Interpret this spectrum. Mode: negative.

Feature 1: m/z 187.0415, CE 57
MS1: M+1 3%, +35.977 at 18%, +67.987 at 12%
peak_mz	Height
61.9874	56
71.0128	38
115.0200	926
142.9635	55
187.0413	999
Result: Formula candidates: C8H11O3S- (score 0.38, explains 64%). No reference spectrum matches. RT 43 s.

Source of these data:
Mass spectrometer: Thermo Q Exactive HF hybrid Orbitrap
Preparation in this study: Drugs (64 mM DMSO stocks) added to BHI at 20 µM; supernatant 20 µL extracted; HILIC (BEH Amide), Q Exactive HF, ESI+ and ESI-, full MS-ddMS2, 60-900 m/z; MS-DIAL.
Treatment: Linezolid
Material: bacterial growth medium
Run type: medium control
Dose: 20 µM
Medium: Brain Heart Infusion
Project: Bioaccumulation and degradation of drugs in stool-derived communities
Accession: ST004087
